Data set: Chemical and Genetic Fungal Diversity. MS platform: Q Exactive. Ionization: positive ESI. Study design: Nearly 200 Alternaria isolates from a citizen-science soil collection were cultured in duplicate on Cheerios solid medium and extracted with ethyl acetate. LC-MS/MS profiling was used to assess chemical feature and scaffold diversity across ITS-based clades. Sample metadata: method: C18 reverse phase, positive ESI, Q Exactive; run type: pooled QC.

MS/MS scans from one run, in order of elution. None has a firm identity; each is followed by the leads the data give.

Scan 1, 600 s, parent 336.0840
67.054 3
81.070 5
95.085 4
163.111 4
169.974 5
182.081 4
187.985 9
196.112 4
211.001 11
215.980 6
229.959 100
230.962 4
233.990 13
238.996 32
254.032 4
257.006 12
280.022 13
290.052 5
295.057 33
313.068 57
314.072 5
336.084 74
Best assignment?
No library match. No confident formula. Precursor loses C4H8 to 280.022. Low-mass fragments fit 81.070 C6H9+.

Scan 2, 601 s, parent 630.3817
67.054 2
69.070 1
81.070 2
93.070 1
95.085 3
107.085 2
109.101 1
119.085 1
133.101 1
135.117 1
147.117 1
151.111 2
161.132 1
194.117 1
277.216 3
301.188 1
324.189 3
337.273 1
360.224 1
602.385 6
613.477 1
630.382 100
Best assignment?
C31H53N5NaO7+; most likely C31H53N5O7 as [M+Na]+. No structure assigned. A better scan would help confirm this.
Possible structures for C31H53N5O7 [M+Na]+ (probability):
  CCC(C)C1NC(=O)C2CCCN2C(=O)C(C(C)CC)OC(=O)CCNC(=O)C(C)N(C)C(=O)C(C(C)CC)N(C)C1=O 9%
  CCC(C)C1N=C(O)C2CCCN2C(=O)C(CC(C)C)OC(=O)CCN=C(O)C(C)N(C)C(=O)C(C(C)CC)N(C)C1=O 7%
  CCCC1OC(=O)CCNC(=O)C(C)N(C)C(=O)C(C(C)CC)N(C)C(=O)C(C(C)CC)NC(=O)C2C(C)CCN2C1=O (in silico) 3%
  something else 81%

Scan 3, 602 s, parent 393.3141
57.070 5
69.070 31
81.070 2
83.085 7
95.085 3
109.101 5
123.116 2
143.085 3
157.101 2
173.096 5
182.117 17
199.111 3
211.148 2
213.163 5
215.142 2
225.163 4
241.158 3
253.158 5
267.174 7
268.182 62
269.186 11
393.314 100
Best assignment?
Tentatively Ergosta-4,6,8(14),22-tetraen-3-one, CC(C)C(C)C=CC(C)C1CCC2=C3C=CC4=CC(=O)CCC4(C)C3CCC21C (C28H40O, [M+H]+).
Possible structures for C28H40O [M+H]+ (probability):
  Ergosta-4,6,8(14),22-tetraen-3-one, CC(C)C(C)C=CC(C)C1CCC2=C3C=CC4=CC(=O)CCC4(C)C3CCC21C 67%
  something else 33%

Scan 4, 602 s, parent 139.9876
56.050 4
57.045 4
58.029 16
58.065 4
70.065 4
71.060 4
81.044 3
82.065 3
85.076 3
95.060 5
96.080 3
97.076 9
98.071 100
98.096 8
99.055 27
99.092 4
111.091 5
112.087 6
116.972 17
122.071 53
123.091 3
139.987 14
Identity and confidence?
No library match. No confident formula.

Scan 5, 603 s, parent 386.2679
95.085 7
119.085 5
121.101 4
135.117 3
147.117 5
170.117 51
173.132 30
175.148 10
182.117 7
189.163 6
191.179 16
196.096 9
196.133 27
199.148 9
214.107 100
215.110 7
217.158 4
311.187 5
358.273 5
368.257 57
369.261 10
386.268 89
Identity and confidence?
C24H36NO3+; most likely C24H35NO3 as [M+H]+. No structure assigned.

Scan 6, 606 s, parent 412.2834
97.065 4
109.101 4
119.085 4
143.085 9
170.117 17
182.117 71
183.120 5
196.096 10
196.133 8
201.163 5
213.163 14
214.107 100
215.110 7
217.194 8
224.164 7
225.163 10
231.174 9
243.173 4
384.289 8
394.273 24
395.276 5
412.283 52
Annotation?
The ion is C26H38NO3+. Likely class: Prenol lipids.

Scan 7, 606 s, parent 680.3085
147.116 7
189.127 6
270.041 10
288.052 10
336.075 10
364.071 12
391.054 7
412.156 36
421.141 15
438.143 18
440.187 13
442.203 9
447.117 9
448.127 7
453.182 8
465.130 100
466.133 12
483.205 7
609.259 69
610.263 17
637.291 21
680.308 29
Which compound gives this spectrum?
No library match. No confident formula. Low-mass fragments fit 147.116 C11H15+.

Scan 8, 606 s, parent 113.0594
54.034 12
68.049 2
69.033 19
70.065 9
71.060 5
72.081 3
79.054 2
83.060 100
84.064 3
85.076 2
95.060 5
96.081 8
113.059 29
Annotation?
The ion is C6H9O2+. Possibly formed in the source. Some main peaks are unassigned, so the spectrum may be mixed.

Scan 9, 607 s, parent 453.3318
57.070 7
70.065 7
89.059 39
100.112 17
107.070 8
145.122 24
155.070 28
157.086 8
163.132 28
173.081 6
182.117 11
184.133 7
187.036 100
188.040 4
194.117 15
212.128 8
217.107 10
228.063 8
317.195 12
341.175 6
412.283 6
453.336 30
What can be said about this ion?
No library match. No confident formula. Low-mass fragments fit 163.132 C8H19O3+, 155.070 C8H11O3+, 107.070 C4H11O3+, 100.112 C6H14N+, 89.059 C4H9O2+. Commonly read as 89.059 (polyethylene glycol unit), though other structures fit.

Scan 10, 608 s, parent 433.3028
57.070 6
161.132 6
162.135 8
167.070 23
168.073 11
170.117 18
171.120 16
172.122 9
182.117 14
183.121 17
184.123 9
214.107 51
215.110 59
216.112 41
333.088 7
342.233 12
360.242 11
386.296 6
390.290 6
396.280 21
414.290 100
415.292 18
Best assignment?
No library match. No confident formula. Low-mass fragments fit 170.117 C9H16NO2+, 161.132 C12H17+, 57.070 C4H9+.

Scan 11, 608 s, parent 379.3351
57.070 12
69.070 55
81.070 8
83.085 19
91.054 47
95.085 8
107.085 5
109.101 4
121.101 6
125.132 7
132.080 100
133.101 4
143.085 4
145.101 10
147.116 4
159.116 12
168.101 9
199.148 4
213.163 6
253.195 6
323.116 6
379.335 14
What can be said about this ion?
The ion is C28H43+. Likely class: Steroids and steroid derivatives.
Possible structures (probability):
  Ergosterol, CC(C)C(C)C=CC(C)C1CCC2C3=CC=C4CC(O)CCC4(C)C3CCC21C as [M+H-H2O]+ 26%
  CC(C)C(C)C=CC(C)C1CCC2C3C(O)C=C4CC(O)CCC4(C)C3CCC12C as [M+H-2H2O]+ 8%
  CC1=C(C=CC2=CCCC3(C)C2CCC3C(C)C=CC(C)C(C)C)CC(O)CC1 as [M+H-H2O]+ 4%
  ergosta-7,22-diene-3beta,6beta-diol, CC(C)C(C)C=CC(C)C1CCC2C3=CC(O)C4CC(O)CCC4(C)C3CCC21C as [M+H-2H2O]+ 3%
  something else 59%

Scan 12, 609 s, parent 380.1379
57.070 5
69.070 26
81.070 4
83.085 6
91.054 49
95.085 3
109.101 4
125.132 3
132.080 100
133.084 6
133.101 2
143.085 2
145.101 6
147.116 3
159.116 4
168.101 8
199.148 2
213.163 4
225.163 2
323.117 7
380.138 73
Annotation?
Tentatively Benzomalvin B, CN1C(=O)c2ccccc2-n2c(nc3ccccc3c2=O)C1=Cc1ccccc1 (C24H17N3O2, [M+H]+). Likely class: Pyrimidodiazepines.
Possible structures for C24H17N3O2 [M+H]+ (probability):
  Benzomalvin B, CN1C(=O)c2ccccc2-n2c(nc3ccccc3c2=O)C1=Cc1ccccc1 70%
  something else 30%

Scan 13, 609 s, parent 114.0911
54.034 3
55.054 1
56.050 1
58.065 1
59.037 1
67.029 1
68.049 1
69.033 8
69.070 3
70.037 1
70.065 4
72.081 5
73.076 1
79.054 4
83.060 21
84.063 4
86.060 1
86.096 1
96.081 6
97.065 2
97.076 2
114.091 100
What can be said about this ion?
C6H12NO+; most likely C6H11NO as [M+H]+. No structure assigned.
Possible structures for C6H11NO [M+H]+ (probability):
  Caprolactam, OC1=NCCCCC1 41%
  3-iminohexan-2-one, CCCC(=N)C(C)=O 4%
  something else 55%

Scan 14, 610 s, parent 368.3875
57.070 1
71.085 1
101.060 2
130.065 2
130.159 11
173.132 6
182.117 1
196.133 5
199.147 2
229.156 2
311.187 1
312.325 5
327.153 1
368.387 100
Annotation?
C24H50NO+; most likely C24H49NO as [M+H]+. No structure assigned.

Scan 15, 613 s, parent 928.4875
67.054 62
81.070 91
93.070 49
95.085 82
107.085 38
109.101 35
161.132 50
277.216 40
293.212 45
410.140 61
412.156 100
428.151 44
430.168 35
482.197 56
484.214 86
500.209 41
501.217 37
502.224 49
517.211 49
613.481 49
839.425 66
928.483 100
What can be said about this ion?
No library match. No confident formula. Low-mass fragments fit 161.132 C12H17+, 95.085 C7H11+, 93.070 C7H9+, 81.070 C6H9+, 67.054 C5H7+.
